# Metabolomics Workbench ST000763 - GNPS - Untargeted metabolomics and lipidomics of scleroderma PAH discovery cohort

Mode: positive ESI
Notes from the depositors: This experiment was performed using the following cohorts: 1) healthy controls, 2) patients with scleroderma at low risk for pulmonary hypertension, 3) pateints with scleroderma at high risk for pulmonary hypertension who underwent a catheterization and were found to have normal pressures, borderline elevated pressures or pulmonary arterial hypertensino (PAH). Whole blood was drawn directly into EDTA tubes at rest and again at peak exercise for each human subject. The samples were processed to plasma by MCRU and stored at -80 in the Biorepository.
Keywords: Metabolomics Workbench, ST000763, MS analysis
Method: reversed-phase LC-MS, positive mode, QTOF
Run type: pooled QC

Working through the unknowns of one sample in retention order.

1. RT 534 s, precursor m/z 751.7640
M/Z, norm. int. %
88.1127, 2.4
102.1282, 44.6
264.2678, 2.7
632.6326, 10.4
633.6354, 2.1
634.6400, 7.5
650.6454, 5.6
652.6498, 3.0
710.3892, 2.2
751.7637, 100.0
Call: Low-mass fragments fit 102.1282 C6H16N+, 88.1127 C5H14N+. Candidate ion formulas, none certain: C48H99N2O3+ 0.29.

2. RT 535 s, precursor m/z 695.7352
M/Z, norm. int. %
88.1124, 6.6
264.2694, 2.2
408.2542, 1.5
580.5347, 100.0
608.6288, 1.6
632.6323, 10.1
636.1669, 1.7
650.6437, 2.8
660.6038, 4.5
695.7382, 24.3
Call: Likely inorganic or metal-containing ion. (p = 0.80)

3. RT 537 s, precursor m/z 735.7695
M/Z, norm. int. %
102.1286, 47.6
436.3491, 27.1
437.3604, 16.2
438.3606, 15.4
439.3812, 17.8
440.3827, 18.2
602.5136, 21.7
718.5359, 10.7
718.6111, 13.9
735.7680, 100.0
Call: Low-mass fragments fit 102.1286 C6H16N+.

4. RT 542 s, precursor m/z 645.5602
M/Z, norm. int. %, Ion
161.1329, 3.8, 
215.1791, 3.2, 
243.2088, 2.8, 
259.2466, 3.1, 
277.2152, 4.8, C18H29O2+
367.3376, 16.4, C27H43+
369.3492, 100.0, C27H45+
463.3861, 3.4, 
627.6094, 4.0, 
645.5640, 73.4, C45H73O2+ precursor
Call: A weak lead: CE 18:4, C45H72O2, [M+H]+. (p = 0.59)

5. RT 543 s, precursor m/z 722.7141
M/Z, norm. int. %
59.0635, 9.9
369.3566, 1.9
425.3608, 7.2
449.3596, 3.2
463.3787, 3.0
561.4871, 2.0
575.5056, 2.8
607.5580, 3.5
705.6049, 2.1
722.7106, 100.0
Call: No annotation.

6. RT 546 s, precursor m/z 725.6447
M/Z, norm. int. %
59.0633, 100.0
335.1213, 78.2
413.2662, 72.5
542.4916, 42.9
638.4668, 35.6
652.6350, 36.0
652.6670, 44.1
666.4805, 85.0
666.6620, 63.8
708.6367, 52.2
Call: Tentative composition C43H85N2O6+. Another ion of the same compound would help confirm this.

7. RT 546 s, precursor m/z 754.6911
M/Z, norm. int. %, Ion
88.1137, 24.6, 
102.1286, 2.5, 
481.3806, 1.5, 
523.4729, 6.5, C33H63O4+
551.5010, 30.9, C35H67O4+
577.5228, 2.1, 
639.5709, 1.4, 
653.6628, 1.6, 
737.6426, 1.5, 
754.6868, 100.0, C46H92NO6+ precursor
Call: Tentative composition C46H92NO6+.

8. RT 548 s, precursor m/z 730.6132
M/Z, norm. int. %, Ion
88.1143, 2.2, 
147.1162, 2.1, 
161.1324, 2.4, 
327.2333, 4.0, C22H31O2+
355.0709, 2.4, 
367.3377, 5.9, C27H43+
369.3518, 100.0, C27H45+
695.4703, 2.2, 
695.5760, 25.8, C49H75O2+
730.6083, 56.7, C49H80NO3+ precursor
Call: Likely the lipid CE 22:6;O (C49H76O3, [M+NH4]+). (p = 0.84)

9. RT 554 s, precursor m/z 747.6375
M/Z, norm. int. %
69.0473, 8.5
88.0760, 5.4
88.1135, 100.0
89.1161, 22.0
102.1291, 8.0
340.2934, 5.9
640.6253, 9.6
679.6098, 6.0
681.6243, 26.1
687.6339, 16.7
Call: The ion is C49H83N2O3+. Another ion of the same compound would help confirm this.

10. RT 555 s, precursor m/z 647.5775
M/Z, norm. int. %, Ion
279.2326, 6.0, C18H31O2+
359.2919, 2.5, 
367.3334, 3.7, 
369.3524, 18.2, C27H45+
371.2968, 1.7, C25H39O2+
385.3110, 0.7, C26H41O2+
439.3590, 1.6, C30H47O2+
441.2996, 0.8, 
535.4470, 1.2, 
647.5751, 100.0, C45H75O2+ precursor
Call: A weak lead: CE 18:3, C45H74O2, [M+H]+. (p = 0.52)

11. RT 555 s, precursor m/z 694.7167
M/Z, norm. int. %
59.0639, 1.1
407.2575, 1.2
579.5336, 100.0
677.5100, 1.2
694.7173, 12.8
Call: Likely inorganic or metal-containing ion. (p = 0.80)

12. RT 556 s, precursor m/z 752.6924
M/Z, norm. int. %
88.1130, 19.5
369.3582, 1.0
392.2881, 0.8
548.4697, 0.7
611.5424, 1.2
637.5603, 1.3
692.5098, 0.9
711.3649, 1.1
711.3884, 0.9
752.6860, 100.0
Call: Candidate ion formulas, none certain: C50H90NO3+ 0.59. Assuming C50H90NO3+: assigned ions: 637.5603 C43H73O3+, 611.5424 C41H71O3+.

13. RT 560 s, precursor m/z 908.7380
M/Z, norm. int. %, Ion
337.2771, 1.9, 
573.4924, 1.7, 
597.4871, 41.5, C39H65O4+
599.5033, 32.9, C39H67O4+
601.5225, 1.6, 
611.4651, 2.6, C39H63O5+
613.4802, 2.3, C39H65O5+
873.6984, 2.1, C57H93O6+
891.7075, 16.2, C57H95O7+
908.7347, 100.0, C57H98NO7+ precursor
Call: Likely formula C57H94O7 ([M+NH4]+, ion C57H98NO7+). Class: Glycerolipids. (p = 0.97)

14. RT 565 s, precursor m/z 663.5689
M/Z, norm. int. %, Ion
135.1179, 1.9, 
147.1175, 2.3, 
161.1324, 2.9, 
175.1482, 1.7, 
179.1425, 2.5, 
243.2122, 2.3, 
277.2169, 13.8, C18H29O2+
295.2273, 32.6, C18H31O3+
369.3519, 100.0, C27H45+
663.5690, 51.4, C45H75O3+ precursor
Call: Likely formula C45H74O3 ([M+H]+, ion C45H75O3+). (p = 1.00).
Chance of each structure for C45H74O3 [M+H]+: CCCCCc1oc(CCCCCCC(=O)OC2CCC3(C)C(=CCC4C3CCC3(C)C(C(C)CCCC(C)C)CCC43)C2)c(C)c1C (0.14) | something else (0.86)

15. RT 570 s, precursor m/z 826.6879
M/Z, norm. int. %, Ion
339.2906, 2.1, C21H39O3+
481.4289, 3.0, 
505.4251, 11.5, C32H57O4+
522.5234, 5.1, C34H68NO2+
527.4020, 2.5, 
625.5163, 10.6, C41H69O4+
744.6097, 4.2, C46H82NO6+
808.7534, 5.0, 
809.6589, 4.8, 
826.6857, 100.0, C52H92NO6+ precursor
Call: Tentative composition C52H92NO6+. This scan alone may not settle the call. (p = 0.83)

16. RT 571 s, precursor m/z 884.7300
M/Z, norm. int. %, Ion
573.4863, 27.9, C37H65O4+
575.5036, 77.6, C37H67O4+
587.4639, 1.9, 
597.4874, 1.4, 
601.5155, 2.0, 
611.4704, 3.1, C39H63O5+
625.5165, 4.3, C41H69O4+
849.7012, 1.7, 
867.7081, 20.6, C55H95O7+
884.7333, 100.0, C55H98NO7+ precursor
Call: Tentative composition C55H98NO7+.

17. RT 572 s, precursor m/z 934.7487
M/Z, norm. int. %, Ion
88.1127, 2.7, 
339.2908, 1.4, C21H39O3+
613.4766, 2.8, 
615.4955, 1.2, C39H67O5+
623.5024, 15.1, C41H67O4+
625.5170, 12.1, C41H69O4+
647.4994, 1.6, C43H67O4+
649.5225, 1.4, C43H69O4+
917.7178, 7.6, C59H97O7+
934.7551, 100.0, C59H100NO7+ precursor
Call: Likely formula C59H96O7 ([M+NH4]+, ion C59H100NO7+). (p = 0.88)

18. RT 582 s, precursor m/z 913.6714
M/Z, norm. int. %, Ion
88.1130, 9.4, 
89.1165, 1.0, 
599.5039, 3.9, C39H67O4+
600.5068, 8.8, C41H69K+•
601.5172, 10.5, C39H69O4+
602.5180, 22.0, C41H71K+•
616.4981, 0.9, 
847.6841, 0.6, 
896.7402, 7.5, 
913.6666, 100.0, C57H94KO6+ precursor
Call: Tentative composition C57H94KO6+.

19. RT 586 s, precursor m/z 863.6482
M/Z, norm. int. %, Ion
88.1131, 10.0, 
89.1158, 1.1, 
547.4781, 0.9, 
575.5060, 5.4, C37H67O4+
576.5070, 11.6, C39H69K+•
578.5192, 0.9, 
603.5372, 7.8, C39H71O4+
604.5349, 18.9, C41H73K+•
846.7203, 2.6, 
863.6506, 100.0, C53H92KO6+ precursor
Call: Tentative composition C53H92KO6+.

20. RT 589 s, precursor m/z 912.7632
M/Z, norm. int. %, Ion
88.1132, 4.0, 
575.5070, 2.1, 
577.5195, 10.5, C37H69O4+
599.5046, 3.4, C39H67O4+
601.5154, 29.8, C39H69O4+
603.5331, 30.7, C39H71O4+
613.4878, 2.7, 
625.5184, 5.5, C41H69O4+
895.7349, 14.3, C57H99O7+
912.7682, 100.0, C57H102NO7+ precursor
Call: Tentative composition C57H102NO7+.

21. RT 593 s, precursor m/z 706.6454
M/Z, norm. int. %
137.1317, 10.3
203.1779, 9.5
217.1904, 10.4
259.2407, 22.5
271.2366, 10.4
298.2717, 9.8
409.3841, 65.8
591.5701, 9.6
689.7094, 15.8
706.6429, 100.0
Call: Unknown.

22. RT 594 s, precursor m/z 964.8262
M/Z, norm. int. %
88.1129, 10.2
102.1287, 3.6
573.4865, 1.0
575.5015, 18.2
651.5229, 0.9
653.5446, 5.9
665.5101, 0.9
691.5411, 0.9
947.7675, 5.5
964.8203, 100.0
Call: Low-mass fragments fit 102.1287 C6H16N+, 88.1129 C5H14N+.

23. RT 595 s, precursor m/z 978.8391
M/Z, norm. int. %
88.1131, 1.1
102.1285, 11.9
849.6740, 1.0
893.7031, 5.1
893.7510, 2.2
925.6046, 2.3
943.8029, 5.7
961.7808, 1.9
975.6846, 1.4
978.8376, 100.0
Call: Precursor loses H2O + NH3 to 943.8029. Low-mass fragments fit 102.1285 C6H16N+, 88.1131 C5H14N+.

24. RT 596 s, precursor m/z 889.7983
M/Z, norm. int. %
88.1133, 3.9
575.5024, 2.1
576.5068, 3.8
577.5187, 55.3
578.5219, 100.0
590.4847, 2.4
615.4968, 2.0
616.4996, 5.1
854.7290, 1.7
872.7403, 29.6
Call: Tentative composition C56H106NO6+. What was isolated is the M+1 isotope of that ion.

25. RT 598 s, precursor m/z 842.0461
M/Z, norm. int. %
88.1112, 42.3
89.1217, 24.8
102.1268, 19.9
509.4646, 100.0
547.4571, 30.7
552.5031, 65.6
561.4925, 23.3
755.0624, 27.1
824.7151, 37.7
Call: Low-mass fragments fit 102.1268 C6H16N+, 88.1112 C5H14N+.

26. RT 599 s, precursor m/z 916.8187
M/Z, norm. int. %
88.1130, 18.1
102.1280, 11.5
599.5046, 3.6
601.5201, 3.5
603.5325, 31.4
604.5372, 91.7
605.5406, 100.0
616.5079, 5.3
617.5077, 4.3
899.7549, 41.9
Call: Low-mass fragments fit 102.1280 C6H16N+, 88.1130 C5H14N+.

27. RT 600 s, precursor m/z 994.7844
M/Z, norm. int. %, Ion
88.1155, 1.6, 
116.1433, 2.9, 
429.3712, 20.8, C29H49O2+
445.3691, 3.9, C29H49O3+
649.5179, 16.1, C43H69O4+
695.4972, 1.7, 
925.7227, 1.7, C61H97O6+
977.6616, 1.7, 
977.7557, 2.1, C65H101O6+
994.7887, 100.0, C65H104NO6+ precursor
Call: The ion is C65H104NO6+. Class: Glycerolipids. This scan alone may not settle the call. (p = 0.96)

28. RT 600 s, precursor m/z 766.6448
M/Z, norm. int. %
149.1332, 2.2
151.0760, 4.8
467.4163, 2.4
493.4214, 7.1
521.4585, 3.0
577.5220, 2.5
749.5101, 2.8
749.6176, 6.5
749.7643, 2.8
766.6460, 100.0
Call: Precursor loses NH3 to 749.6176. Low-mass fragments fit 149.1332 C11H17+.

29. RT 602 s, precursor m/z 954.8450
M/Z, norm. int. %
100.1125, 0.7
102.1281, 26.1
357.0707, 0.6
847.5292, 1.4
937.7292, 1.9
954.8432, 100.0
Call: Tentative composition C61H112NO6+. (p = 0.55)

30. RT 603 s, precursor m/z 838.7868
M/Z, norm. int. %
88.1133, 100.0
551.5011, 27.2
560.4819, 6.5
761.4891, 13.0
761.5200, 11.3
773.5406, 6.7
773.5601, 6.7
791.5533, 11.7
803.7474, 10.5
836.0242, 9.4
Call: Tentative composition C52H104NO6+. This scan alone may not settle the call.
